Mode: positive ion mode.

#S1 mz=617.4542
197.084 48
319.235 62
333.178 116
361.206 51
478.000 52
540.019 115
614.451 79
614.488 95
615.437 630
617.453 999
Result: Formula candidates: C36H61N2O6+, score 0.17. Retention time: 566 s.

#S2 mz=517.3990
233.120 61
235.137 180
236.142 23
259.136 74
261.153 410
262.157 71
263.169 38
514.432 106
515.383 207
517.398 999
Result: Formula candidates: C31H53N2O4+, score 0.08. Retention time: 567 s.

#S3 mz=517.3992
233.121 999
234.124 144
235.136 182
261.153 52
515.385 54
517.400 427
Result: Formula candidates: C31H53N2O4+, score 0.08. Retention time: 583 s.

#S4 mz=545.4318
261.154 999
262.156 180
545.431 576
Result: Formula candidates: C33H57N2O4+, score 0.12. Retention time: 589 s.

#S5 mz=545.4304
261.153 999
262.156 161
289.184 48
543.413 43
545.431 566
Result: Formula candidates: C33H57N2O4+, score 0.12. Retention time: 595 s.

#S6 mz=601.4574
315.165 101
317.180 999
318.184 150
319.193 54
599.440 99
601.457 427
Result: Formula candidates: C36H61N2O5+, score 0.10. Retention time: 604 s.

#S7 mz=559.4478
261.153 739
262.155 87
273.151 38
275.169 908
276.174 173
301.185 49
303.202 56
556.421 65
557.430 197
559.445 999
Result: Formula candidates: C34H59N2O4+, score 0.16. Retention time: 608 s.

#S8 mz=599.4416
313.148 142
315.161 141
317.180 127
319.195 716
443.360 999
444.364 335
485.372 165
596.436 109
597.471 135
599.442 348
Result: Formula candidates: C36H59N2O5+, score 0.09. Retention time: 620 s.

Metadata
Source: Homo sapiens
Instrument: impact
Sample: material: feces; extract: methanol-water (1:1); method: C18 reverse phase, positive ESI, Bruker Maxis Impact; clinical group: type 1 diabetes
Data set: SEED Grants - - Fecal
